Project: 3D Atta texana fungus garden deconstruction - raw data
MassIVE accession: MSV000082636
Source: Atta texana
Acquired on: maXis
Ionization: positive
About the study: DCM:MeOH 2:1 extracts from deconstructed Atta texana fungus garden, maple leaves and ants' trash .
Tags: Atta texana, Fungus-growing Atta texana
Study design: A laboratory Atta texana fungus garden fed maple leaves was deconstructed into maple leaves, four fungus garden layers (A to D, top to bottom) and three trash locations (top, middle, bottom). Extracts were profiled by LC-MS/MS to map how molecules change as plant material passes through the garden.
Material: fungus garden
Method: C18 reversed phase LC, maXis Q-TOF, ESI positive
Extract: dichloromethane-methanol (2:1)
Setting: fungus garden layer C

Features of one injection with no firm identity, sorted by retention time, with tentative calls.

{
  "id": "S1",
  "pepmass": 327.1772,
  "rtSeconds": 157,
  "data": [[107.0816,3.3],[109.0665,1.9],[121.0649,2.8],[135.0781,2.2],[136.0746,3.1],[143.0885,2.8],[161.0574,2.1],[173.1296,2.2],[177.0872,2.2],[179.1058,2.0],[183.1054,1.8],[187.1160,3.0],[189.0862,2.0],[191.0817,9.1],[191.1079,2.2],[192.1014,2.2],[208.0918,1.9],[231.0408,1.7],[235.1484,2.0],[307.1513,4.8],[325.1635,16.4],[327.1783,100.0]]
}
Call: Tentative composition C16H24N4NaO2+. A better scan would help confirm this.

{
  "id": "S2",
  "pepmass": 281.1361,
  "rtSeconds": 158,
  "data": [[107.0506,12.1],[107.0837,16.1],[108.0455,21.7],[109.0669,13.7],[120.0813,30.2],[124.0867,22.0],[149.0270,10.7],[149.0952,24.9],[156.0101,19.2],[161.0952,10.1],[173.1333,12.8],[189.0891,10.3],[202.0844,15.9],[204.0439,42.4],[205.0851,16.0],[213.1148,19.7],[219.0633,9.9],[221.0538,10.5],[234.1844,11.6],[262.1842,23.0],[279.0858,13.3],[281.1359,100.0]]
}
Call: Precursor loses C5H8O4 to 149.0952. Low-mass fragments fit 124.0867 C6H10N3+, 120.0813 C8H10N+.

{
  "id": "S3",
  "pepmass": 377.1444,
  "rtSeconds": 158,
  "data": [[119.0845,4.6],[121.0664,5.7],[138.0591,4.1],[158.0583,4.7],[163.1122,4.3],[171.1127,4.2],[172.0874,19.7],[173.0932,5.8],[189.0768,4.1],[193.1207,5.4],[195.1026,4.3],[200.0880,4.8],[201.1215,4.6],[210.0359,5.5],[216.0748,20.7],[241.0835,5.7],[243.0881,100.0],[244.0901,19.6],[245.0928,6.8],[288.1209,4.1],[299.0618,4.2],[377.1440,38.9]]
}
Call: [M+H]+ of C17H20N4O6; best candidate, uncertain: Riboflavin, Cc1cc2nc3c(=O)[nH]c(=O)nc-3n(CC(O)C(O)C(O)CO)c2cc1C. Likely class: Pteridines and derivatives. Confidence 0.58.
Peaks:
119.0845 = C9H11+
163.1122 = C11H15O+
171.1127 = C8H15N2O2+
172.0874 = C10H10N3+
189.0768 = C9H9N4O+
200.0880 = C4H14N3O6+
216.0748 = C8H12N2O5+•
243.0881 = C12H11N4O2+
377.1440 = precursor
Candidates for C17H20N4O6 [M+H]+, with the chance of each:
Riboflavin, Cc1cc2nc3c(=O)[nH]c(=O)nc-3n(CC(O)C(O)C(O)CO)c2cc1C, p=0.58
Cc1ccc2c(nc3c(=O)[nH]c(=O)nc-3n2CC(O)C(O)C(O)CO)c1C, p=0.07
something else, p=0.35

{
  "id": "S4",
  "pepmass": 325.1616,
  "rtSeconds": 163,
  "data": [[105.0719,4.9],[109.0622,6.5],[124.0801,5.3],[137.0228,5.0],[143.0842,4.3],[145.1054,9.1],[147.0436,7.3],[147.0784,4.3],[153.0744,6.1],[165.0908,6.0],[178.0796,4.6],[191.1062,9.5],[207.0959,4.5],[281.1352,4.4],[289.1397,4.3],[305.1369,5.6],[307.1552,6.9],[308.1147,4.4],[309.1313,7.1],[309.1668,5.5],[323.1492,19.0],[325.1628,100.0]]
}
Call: Precursor loses 2 H2O to 289.1397.

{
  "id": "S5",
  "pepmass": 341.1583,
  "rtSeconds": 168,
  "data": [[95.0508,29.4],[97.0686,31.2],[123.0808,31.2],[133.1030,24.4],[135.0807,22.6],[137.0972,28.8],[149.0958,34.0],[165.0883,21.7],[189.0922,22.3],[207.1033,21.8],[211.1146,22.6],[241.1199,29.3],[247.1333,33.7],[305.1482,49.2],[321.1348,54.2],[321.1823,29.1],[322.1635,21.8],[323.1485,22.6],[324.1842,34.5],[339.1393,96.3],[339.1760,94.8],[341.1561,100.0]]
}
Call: Precursor loses H2O to 323.1485. Low-mass fragments fit 135.0807 C9H11O+, 123.0808 C8H11O+.

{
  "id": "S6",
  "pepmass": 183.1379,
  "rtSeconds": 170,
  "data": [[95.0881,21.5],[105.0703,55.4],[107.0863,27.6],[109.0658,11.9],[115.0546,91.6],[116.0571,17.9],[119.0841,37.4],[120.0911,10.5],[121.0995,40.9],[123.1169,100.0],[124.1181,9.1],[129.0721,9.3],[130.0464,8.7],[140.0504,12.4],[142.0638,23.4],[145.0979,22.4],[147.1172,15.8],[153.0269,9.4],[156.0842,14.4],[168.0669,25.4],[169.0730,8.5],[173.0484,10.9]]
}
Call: Ion C11H19O2+, likely [M+H]+ of C11H18O2; structure open.

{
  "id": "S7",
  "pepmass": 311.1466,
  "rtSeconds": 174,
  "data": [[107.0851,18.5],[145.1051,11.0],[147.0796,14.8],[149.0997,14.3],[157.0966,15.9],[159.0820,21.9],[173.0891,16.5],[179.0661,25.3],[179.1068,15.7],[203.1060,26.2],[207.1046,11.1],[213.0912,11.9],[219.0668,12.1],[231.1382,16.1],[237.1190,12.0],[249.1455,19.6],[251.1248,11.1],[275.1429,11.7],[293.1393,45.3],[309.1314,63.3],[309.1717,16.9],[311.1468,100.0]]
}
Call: Tentative composition C14H24NaO6+.

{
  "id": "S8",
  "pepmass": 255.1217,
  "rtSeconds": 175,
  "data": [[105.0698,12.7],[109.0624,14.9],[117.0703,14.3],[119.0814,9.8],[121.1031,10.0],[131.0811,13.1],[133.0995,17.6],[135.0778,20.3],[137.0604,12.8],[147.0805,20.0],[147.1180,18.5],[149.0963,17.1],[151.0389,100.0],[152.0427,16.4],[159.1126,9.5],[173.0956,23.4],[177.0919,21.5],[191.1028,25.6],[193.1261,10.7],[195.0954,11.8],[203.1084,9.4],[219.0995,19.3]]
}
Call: Tentative composition C13H19O5+. Confidence 0.59.
Peaks:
105.0698 = C8H9+
117.0703 = C9H9+
137.0604 = C8H9O2+
147.0805 = C10H11O+
149.0963 = C10H13O+
151.0389 = C8H7O3+
173.0956 = C12H13O+

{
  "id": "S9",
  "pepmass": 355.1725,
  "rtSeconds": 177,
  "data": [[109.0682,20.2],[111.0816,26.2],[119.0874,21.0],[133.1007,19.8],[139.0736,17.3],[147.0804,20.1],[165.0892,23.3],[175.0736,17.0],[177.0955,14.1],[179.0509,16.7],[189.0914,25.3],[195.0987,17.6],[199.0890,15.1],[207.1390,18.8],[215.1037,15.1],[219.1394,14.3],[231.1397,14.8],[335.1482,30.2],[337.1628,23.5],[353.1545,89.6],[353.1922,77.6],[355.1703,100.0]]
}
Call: Precursor loses H2O to 337.1628. Low-mass fragments fit 133.1007 C10H13+.

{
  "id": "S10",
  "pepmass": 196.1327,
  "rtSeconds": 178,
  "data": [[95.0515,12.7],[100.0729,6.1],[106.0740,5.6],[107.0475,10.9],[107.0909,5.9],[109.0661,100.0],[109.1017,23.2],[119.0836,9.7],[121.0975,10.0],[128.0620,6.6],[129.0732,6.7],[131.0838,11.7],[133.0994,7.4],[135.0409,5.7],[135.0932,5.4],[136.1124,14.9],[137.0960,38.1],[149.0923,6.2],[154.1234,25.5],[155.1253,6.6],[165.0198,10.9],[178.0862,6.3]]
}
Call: The ion is C11H18NO2+. A better scan would help confirm this.

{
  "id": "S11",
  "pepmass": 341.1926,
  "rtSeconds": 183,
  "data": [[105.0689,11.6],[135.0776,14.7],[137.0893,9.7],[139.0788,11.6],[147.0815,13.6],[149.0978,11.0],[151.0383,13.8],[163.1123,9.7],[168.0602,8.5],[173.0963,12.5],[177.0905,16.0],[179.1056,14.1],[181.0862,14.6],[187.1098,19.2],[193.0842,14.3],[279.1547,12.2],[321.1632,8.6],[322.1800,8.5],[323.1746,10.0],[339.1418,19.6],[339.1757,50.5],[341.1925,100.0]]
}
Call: Low-mass fragments fit 163.1123 C11H15O+.

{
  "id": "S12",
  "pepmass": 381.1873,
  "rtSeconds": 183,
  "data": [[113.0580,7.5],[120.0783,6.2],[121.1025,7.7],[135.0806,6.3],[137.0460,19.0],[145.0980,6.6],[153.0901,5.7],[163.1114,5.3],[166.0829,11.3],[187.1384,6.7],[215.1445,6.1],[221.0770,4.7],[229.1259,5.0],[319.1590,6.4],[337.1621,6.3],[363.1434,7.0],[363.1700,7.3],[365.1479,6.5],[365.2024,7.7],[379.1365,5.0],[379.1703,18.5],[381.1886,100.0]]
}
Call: Tentative composition C18H30NaO7+. A better scan would help confirm this.

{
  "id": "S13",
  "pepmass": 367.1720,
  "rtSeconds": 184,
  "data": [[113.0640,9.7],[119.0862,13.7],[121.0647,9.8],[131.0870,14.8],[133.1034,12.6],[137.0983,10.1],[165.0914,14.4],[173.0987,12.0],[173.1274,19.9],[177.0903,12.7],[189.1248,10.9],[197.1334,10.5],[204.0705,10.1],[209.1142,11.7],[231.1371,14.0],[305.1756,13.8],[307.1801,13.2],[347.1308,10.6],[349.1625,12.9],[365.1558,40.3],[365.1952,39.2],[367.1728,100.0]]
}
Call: Tentative composition C17H28NaO7+. A better scan would help confirm this.

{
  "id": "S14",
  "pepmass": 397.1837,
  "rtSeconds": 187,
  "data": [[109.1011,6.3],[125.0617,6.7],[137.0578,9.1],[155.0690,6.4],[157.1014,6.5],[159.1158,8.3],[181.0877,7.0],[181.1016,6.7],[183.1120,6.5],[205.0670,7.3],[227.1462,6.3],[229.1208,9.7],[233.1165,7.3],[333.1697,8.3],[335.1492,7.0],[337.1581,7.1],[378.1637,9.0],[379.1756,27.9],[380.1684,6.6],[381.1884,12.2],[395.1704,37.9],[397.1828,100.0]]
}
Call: Tentative composition C18H30NaO8+. A better scan would help confirm this.

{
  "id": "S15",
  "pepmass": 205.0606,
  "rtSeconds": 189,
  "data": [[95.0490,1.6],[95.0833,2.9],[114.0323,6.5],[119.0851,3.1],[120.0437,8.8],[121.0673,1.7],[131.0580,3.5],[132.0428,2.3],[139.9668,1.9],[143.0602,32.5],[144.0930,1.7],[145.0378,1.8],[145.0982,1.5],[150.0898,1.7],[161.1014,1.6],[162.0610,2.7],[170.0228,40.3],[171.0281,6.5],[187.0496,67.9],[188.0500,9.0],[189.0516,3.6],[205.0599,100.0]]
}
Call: [M+H]+ of C10H8N2O3; best candidate, uncertain: 2-amino-4-oxo-1H-quinoline-3-carboxylic acid, Nc1[nH]c2ccccc2c(=O)c1C(=O)O. Likely class: Quinolines and derivatives. Confidence 0.61.
Peaks:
120.0437 = C7H6NO+
143.0602 = C9H7N2+
187.0496 = C10H7N2O2+
205.0599 = precursor
Candidates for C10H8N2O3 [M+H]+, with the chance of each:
2-amino-4-oxo-1H-quinoline-3-carboxylic acid, Nc1[nH]c2ccccc2c(=O)c1C(=O)O, p=0.61
something else, p=0.39
